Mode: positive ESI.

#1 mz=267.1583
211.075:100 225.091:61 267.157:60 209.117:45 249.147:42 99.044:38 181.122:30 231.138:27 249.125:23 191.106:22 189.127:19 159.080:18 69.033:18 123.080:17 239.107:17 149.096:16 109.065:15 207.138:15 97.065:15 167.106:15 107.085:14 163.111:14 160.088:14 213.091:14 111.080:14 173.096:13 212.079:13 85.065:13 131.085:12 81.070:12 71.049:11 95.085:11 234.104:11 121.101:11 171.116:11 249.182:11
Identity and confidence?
Ion formula C15H23O4+; adduct and structure open. This scan alone may not settle the call. Retention time: 3.6 min.
Assigned peaks: 69.033 C4H5O+; 71.049 C4H7O+; 81.070 C6H9+; 85.065 C5H9O+; 95.085 C7H11+; 97.065 C6H9O+; 99.044 C5H7O2+; 107.085 C8H11+; 109.065 C7H9O+; 111.080 C7H11O+; 121.101 C9H13+; 123.080 C8H11O+; 131.085 C10H11+; 149.096 C10H13O+; 160.088 C11H12O+•; 163.111 C11H15O+; 167.106 C10H15O2+; 171.116 C13H15+; 173.096 C12H13O+; 181.122 C11H17O2+; 189.127 C13H17O+; 191.106 C12H15O2+; 207.138 C13H19O2+; 209.117 C12H17O3+; 231.138 C15H19O2+; 267.157 C15H23O4+ precursor
Structure candidates, most likely first: CC1=COC2OC3(C)CCC4C(C)CCC1C24OO3 as [M+H]+: 7%; Dihydroartemisinin, CC1CCC2C(C)C(O)OC3OC4(C)CCC1C32OO4 as [M+H-H2O]+: 6%; none of these: 87%

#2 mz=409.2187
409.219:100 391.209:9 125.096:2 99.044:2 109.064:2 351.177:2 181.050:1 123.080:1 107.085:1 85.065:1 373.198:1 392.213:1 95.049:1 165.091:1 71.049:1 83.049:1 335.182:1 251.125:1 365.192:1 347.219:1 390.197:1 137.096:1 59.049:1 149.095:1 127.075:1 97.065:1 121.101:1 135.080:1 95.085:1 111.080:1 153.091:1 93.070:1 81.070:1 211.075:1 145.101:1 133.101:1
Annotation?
Ion C20H34NaO7+, likely [M+Na]+ of C20H34O7; structure open. Retention time: 3.7 min.
Assigned peaks: 59.049 C3H7O+; 71.049 C4H7O+; 81.070 C6H9+; 83.049 C5H7O+; 85.065 C5H9O+; 93.070 C7H9+; 95.049 C6H7O+; 95.085 C7H11+; 97.065 C6H9O+; 99.044 C5H7O2+; 107.085 C8H11+; 109.064 C7H9O+; 111.080 C7H11O+; 121.101 C9H13+; 123.080 C8H11O+; 125.096 C8H13O+; 127.075 C7H11O2+; 133.101 C10H13+; 135.080 C9H11O+; 137.096 C9H13O+; 145.101 C11H13+; 149.095 C10H13O+; 153.091 C9H13O2+; 165.091 C10H13O2+; 181.050 C9H9O4+; 211.075 C14H11O2+; 251.125 C12H20NaO4+; 335.182 C17H28NaO5+; 347.219 C19H32NaO4+; 351.177 C17H28NaO6+; 365.192 C18H30NaO6+; 391.209 C20H32NaO6+; 409.219 C20H34NaO7+ precursor

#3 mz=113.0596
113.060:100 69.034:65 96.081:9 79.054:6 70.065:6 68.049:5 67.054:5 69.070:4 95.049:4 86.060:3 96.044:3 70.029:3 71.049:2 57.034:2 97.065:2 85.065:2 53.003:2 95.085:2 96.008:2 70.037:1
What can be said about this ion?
[M+H-H2O]+ of C6H10O3; best candidate, uncertain: (Hydroxyethyl)methacrylate, C=C(C)C(=O)OCCO. Retention time: 3.7 min.
Assigned peaks: 67.054 C5H7+; 69.034 C4H5O+; 69.070 C5H9+; 95.049 C6H7O+; 113.060 C6H9O2+ precursor
Structure candidates for C6H10O3 [M+H-H2O]+, most likely first: (Hydroxyethyl)methacrylate, C=C(C)C(=O)OCCO: 66%; none of these: 34%

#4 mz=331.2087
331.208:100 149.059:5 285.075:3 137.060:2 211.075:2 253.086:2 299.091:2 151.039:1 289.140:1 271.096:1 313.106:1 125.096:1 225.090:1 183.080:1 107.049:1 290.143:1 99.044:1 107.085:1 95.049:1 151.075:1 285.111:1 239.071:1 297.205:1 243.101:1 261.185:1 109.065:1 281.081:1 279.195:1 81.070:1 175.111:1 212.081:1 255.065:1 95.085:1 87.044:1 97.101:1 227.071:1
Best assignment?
Ion formula C15H32NaO6+; adduct and structure open. This ion alone may not settle the call. Retention time: 3.7 min.

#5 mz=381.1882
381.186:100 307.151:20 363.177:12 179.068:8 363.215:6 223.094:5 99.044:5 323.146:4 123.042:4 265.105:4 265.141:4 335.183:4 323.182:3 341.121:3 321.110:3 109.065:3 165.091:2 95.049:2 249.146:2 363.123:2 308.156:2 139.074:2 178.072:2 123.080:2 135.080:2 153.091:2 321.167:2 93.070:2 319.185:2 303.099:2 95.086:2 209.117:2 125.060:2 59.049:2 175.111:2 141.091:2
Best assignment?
Tentative composition C18H30NaO7+. Retention time: 3.7 min.
Assigned peaks: 59.049 C3H7O+; 93.070 C7H9+; 95.049 C6H7O+; 95.086 C7H11+; 99.044 C5H7O2+; 109.065 C7H9O+; 123.042 C5H8NaO2+; 123.080 C8H11O+; 125.060 C7H9O2+; 135.080 C9H11O+; 139.074 C8H11O2+; 141.091 C8H13O2+; 153.091 C9H13O2+; 165.091 C10H13O2+; 175.111 C12H15O+; 179.068 C8H12NaO3+; 209.117 C12H17O3+; 223.094 C10H16NaO4+; 249.146 C13H22NaO3+; 265.105 C12H18NaO5+; 265.141 C13H22NaO4+; 307.151 C15H24NaO5+; 321.167 C16H26NaO5+; 323.146 C15H24NaO6+; 323.182 C16H28NaO5+; 335.183 C17H28NaO5+; 363.177 C18H28NaO6+; 381.186 C18H30NaO7+ precursor

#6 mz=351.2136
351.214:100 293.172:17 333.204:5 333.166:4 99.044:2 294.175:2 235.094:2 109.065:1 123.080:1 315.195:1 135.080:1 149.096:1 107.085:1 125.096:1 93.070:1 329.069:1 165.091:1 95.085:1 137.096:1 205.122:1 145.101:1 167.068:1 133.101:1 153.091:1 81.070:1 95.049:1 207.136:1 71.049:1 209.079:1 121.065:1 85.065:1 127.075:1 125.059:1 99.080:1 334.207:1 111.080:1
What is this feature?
Tentative composition C18H32NaO5+. Retention time: 3.7 min.
Assigned peaks: 81.070 C6H9+; 93.070 C7H9+; 95.049 C6H7O+; 95.085 C7H11+; 99.044 C5H7O2+; 107.085 C8H11+; 109.065 C7H9O+; 123.080 C8H11O+; 125.096 C8H13O+; 133.101 C10H13+; 135.080 C9H11O+; 137.096 C9H13O+; 145.101 C11H13+; 149.096 C10H13O+; 153.091 C9H13O2+; 165.091 C10H13O2+; 167.068 C7H12NaO3+; 207.136 C11H20NaO2+; 235.094 C11H16NaO4+; 293.172 C15H26NaO4+; 333.204 C18H30NaO4+; 351.214 C18H32NaO5+ precursor

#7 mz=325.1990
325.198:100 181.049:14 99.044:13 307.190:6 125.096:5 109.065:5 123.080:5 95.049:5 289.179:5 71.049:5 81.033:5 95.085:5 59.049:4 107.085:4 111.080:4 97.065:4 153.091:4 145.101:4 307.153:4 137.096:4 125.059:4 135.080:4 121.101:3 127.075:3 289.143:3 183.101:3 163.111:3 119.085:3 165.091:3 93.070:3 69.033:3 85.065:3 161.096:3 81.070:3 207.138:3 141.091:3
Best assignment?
Neutral losses: H2O to 307.190. By mass alone: 165.091 C10H13O2+, 163.111 C11H15O+, 153.091 C9H13O2+, 145.101 C11H13+, 141.091 C8H13O2+, 137.096 C9H13O+, 135.080 C9H11O+, 127.075 C7H11O2+, 125.096 C8H13O+, 125.059 C7H9O2+, 123.080 C8H11O+, 121.101 C9H13+, 119.085 C9H11+, 111.080 C7H11O+, 109.065 C7H9O+, 107.085 C8H11+, 99.044 C5H7O2+, 97.065 C6H9O+, 95.085 C7H11+, 95.049 C6H7O+, 93.070 C7H9+, 85.065 C5H9O+, 81.070 C6H9+, 81.033 C5H5O+, 71.049 C4H7O+, 69.033 C4H5O+, 59.049 C3H7O+. No confident formula. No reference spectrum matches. Retention time: 3.7 min.

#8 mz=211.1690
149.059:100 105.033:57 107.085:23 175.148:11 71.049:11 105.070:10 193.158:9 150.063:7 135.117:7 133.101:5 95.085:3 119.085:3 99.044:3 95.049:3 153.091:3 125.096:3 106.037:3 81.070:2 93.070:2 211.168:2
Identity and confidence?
Ion C13H23O2+, likely [M+H]+ of C13H22O2; structure open. Retention time: 3.7 min.

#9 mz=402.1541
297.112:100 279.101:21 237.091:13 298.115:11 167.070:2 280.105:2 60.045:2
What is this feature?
Tentative composition C21H24NO7+. Retention time: 3.7 min.
Assigned peaks: 237.091 C16H13O2+; 279.101 C18H15O3+; 297.112 C18H17O4+

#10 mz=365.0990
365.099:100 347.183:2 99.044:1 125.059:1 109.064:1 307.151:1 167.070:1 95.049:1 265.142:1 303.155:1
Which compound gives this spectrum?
Ion formula C19H18NaO6+; adduct and structure open. This ion alone may not settle the call. Retention time: 3.7 min.

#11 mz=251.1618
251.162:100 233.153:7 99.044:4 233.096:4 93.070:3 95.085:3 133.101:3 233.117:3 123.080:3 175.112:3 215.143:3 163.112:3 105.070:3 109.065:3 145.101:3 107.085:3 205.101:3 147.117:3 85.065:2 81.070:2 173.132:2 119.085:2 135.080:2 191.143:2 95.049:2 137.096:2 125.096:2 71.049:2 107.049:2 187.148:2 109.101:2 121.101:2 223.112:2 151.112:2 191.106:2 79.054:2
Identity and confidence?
By mass alone: 125.096 C8H13O+, 109.101 C8H13+, 99.044 C5H7O2+, 95.085 C7H11+, 85.065 C5H9O+, 81.070 C6H9+, 71.049 C4H7O+. No confident formula. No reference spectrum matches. Retention time: 3.8 min.

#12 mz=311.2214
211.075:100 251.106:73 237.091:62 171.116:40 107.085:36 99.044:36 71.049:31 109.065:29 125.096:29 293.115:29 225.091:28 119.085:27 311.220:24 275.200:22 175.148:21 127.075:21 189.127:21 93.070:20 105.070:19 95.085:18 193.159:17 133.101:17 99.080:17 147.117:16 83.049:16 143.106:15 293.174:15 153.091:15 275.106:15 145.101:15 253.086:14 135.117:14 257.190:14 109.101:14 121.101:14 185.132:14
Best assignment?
Ion formula C18H31O4+; adduct and structure open. Retention time: 3.8 min.
Assigned peaks: 71.049 C4H7O+; 83.049 C5H7O+; 93.070 C7H9+; 95.085 C7H11+; 99.044 C5H7O2+; 99.080 C6H11O+; 105.070 C8H9+; 107.085 C8H11+; 109.065 C7H9O+; 109.101 C8H13+; 119.085 C9H11+; 121.101 C9H13+; 125.096 C8H13O+; 127.075 C7H11O2+; 133.101 C10H13+; 135.117 C10H15+; 143.106 C8H15O2+; 145.101 C11H13+; 147.117 C11H15+; 153.091 C9H13O2+; 171.116 C13H15+; 175.148 C13H19+; 193.159 C13H21O+; 257.190 C18H25O+; 275.200 C18H27O2+; 311.220 C18H31O4+ precursor

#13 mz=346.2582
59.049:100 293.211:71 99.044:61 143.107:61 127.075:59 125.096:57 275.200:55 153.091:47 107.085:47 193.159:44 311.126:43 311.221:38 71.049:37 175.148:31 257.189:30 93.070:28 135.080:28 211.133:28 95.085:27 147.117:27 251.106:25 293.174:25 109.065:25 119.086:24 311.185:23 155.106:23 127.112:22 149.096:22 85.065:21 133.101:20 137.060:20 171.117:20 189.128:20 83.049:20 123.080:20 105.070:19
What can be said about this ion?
Ion C18H36NO5+, likely [M+NH4]+ of C18H32O5; structure open. Retention time: 3.8 min.
Assigned peaks: 59.049 C3H7O+; 71.049 C4H7O+; 83.049 C5H7O+; 85.065 C5H9O+; 93.070 C7H9+; 95.085 C7H11+; 99.044 C5H7O2+; 105.070 C8H9+; 107.085 C8H11+; 109.065 C7H9O+; 119.086 C9H11+; 123.080 C8H11O+; 125.096 C8H13O+; 127.075 C7H11O2+; 127.112 C8H15O+; 133.101 C10H13+; 135.080 C9H11O+; 137.060 C8H9O2+; 143.107 C8H15O2+; 147.117 C11H15+; 149.096 C10H13O+; 153.091 C9H13O2+; 155.106 C9H15O2+; 171.117 C13H15+; 175.148 C13H19+; 189.128 C13H17O+; 257.189 C18H25O+; 275.200 C18H27O2+; 293.211 C18H29O3+; 311.221 C18H31O4+

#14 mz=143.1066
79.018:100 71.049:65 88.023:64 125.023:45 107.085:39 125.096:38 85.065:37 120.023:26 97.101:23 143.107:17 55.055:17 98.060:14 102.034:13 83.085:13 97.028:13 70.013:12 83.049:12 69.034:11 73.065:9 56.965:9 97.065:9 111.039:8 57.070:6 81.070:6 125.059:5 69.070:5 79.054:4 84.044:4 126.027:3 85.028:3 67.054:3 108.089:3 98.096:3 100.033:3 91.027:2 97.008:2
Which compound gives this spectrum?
Ion C8H15O2+, likely [M+H]+ of C8H14O2; structure open. Retention time: 3.8 min.

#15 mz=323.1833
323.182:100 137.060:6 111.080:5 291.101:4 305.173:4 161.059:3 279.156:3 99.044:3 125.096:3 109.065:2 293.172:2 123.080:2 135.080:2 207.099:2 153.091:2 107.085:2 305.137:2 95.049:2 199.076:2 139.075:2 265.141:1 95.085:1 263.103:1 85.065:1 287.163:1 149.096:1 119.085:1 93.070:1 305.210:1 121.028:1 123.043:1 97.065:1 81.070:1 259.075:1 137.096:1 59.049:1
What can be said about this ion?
Tentative composition C16H28NaO5+. This ion alone may not settle the call. Retention time: 3.8 min.
Assigned peaks: 59.049 C3H7O+; 81.070 C6H9+; 85.065 C5H9O+; 93.070 C7H9+; 95.049 C6H7O+; 95.085 C7H11+; 97.065 C6H9O+; 99.044 C5H7O2+; 107.085 C8H11+; 109.065 C7H9O+; 111.080 C7H11O+; 119.085 C9H11+; 121.028 C7H5O2+; 123.080 C8H11O+; 125.096 C8H13O+; 135.080 C9H11O+; 137.060 C8H9O2+; 137.096 C9H13O+; 139.075 C8H11O2+; 149.096 C10H13O+; 153.091 C9H13O2+; 161.059 C10H9O2+; 207.099 C10H16NaO3+; 265.141 C13H22NaO4+; 279.156 C14H24NaO4+; 293.172 C15H26NaO4+; 323.182 C16H28NaO5+ precursor

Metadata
Instrument: Q Exactive
Method: C18 positive ESI Q Exactive Plus
Run type: blank
Project: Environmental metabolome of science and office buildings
